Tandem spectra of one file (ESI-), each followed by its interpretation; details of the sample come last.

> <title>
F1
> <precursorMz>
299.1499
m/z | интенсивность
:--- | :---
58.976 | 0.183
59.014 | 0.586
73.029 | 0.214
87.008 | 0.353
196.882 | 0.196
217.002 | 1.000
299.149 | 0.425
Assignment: Tentative composition C15H23O6-. Another ion of the same compound would help confirm this. The spectrum may be mixed. RT 1104 s. Energy setting: 30.

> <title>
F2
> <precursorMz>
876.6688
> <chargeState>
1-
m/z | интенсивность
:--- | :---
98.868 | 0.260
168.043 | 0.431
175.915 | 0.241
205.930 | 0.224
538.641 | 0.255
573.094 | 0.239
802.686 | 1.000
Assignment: Tentative composition C48H95NO10P-. RT 1106 s. Energy setting: 30.

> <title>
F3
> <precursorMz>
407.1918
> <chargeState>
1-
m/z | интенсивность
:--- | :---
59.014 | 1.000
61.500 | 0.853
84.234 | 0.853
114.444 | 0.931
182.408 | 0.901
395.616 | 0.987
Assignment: Tentative composition C18H31O10-. A better scan would help confirm this. Much of the strong signal is not assigned to this ion. RT 1104 s. Energy setting: 30.

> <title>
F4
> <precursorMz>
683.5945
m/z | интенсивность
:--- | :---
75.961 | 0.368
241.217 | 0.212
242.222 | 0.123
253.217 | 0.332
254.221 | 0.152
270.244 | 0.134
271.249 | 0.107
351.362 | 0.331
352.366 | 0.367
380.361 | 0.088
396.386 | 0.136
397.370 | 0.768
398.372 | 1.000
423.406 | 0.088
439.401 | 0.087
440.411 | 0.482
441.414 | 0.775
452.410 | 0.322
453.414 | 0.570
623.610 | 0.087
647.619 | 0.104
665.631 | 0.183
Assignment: Reads as inorganic or metal-containing ion. A better scan would help confirm this. (p = 0.78) The spectrum may be mixed. RT 1104 s. Energy setting: 30.

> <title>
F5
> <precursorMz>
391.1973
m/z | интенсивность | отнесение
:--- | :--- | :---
50.776 | 0.126 | 
57.123 | 0.123 | 
58.691 | 0.108 | 
59.014 | 1.000 | C2H3O2-
63.438 | 0.104 | 
131.232 | 0.123 | 
150.719 | 0.112 | 
251.867 | 0.124 | 
Assignment: Ion formula C18H31O9-; adduct and structure open. A better scan would help confirm this. (p = 0.94) The spectrum may be mixed. RT 1103 s. Energy setting: 30.

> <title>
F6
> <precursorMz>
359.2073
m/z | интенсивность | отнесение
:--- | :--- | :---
52.635 | 0.182 | 
59.014 | 1.000 | C2H3O2-
59.606 | 0.146 | 
95.289 | 0.174 | 
103.043 | 0.137 | 
154.325 | 0.139 | 
192.372 | 0.143 | 
Assignment: Tentative composition C18H31O7-. (p = 0.66) The spectrum may be mixed. RT 1105 s. Energy setting: 30.

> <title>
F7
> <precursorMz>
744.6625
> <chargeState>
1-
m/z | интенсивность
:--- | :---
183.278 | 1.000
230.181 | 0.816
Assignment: Tentative composition C44H88NO7-. What was isolated is the M+2 isotope of that ion. RT 1103 s. Energy setting: 30.

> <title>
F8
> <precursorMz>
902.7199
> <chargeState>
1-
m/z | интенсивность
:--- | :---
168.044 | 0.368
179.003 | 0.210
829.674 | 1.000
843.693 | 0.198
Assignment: Tentative composition C51H98NO11-. What was isolated is the M+2 isotope of that ion. RT 1104 s. Energy setting: 30.

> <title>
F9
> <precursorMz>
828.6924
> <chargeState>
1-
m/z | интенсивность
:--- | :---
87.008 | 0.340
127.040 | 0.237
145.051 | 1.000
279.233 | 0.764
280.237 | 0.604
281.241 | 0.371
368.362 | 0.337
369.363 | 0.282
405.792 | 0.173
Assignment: Unassigned. RT 1104 s. Energy setting: 30.

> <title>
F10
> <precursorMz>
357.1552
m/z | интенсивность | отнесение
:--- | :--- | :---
55.119 | 0.282 | 
59.014 | 1.000 | C2H3O2-
86.339 | 0.275 | 
87.009 | 0.441 | C3H3O3-
140.235 | 0.250 | 
273.810 | 0.234 | 
Assignment: Ion formula C17H25O8-; adduct and structure open. (p = 0.90) The spectrum may be mixed. RT 1106 s. Energy setting: 30.

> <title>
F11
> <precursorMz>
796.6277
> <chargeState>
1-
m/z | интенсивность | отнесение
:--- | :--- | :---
86.943 | 0.038 | 
87.009 | 0.081 | C3H3O3-
112.985 | 1.000 | C2F3O2-
145.051 | 0.133 | C6H9O4-
628.022 | 0.038 | 
Assignment: A weak lead: Cer 42:0;O4, C42H85NO5, [M+CF3COO]-. Another ion of the same compound would help confirm this. (p = 0.50). RT 1104 s. Energy setting: 30.

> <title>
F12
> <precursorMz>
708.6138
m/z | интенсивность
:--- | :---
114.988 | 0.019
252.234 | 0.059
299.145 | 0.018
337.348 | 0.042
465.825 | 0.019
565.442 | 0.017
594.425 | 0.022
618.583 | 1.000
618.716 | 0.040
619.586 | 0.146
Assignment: Ranked ion formulas (unconfirmed): C43H82NO6-, score 0.84. If right, neutral C41H79NO4, [M+CH3COO]-. Assuming C43H82NO6-: main product ions: 618.583 C40H76NO3-, 337.348 C23H45O-, 252.234 C16H30NO-. RT 1104 s. Energy setting: 30.

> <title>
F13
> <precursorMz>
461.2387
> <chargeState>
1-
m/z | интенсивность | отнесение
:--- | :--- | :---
58.926 | 0.164 | 
59.014 | 1.000 | C2H3O2-
280.167 | 0.149 | 
Assignment: Ion formula C22H37O10-; adduct and structure open. (p = 0.93) The spectrum may be mixed. RT 1105 s. Energy setting: 30.

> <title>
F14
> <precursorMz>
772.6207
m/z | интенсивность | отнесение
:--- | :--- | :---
121.030 | 0.213 | C7H5O2-
152.996 | 0.193 | C3H6O5P-
278.097 | 0.060 | 
281.250 | 0.147 | 
295.264 | 0.199 | C19H35O2-
303.233 | 1.000 | C20H31O2-
304.237 | 0.291 | 
309.279 | 0.394 | C20H37O2-
439.227 | 0.058 | 
470.754 | 0.058 | 
650.608 | 0.188 | C41H80NO4-
772.615 | 0.078 | C44H87NO7P- precursor
Assignment: Ion C44H87NO7P-, likely [M-H]- of C44H88NO7P; structure open. Class: Glycerophospholipids. (p = 0.76) The spectrum may be mixed. RT 1106 s. Energy setting: 30.

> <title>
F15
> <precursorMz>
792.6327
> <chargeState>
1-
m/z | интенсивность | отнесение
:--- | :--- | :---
82.963 | 0.100 | 
85.209 | 0.105 | 
141.017 | 1.000 | C4H6NaO4-
148.492 | 0.110 | 
366.663 | 0.098 | 
Assignment: Tentative composition C45H87NNaO8-. Another ion of the same compound would help confirm this. (p = 0.83). RT 1104 s. Energy setting: 30.

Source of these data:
Organism: Caenorhabditis elegans
Mass spectrometer: Thermo Orbitrap ID-X Tribrid
Study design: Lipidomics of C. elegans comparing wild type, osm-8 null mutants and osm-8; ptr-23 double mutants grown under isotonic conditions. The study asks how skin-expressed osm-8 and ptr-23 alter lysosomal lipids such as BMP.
Method: negative mode lipidomics, C18
Genotype: wild type
Material: whole worms (day 1 adults)
Medium: NGM plates with OP50, 51 mM NaCl
Time: day 1 adult
Project: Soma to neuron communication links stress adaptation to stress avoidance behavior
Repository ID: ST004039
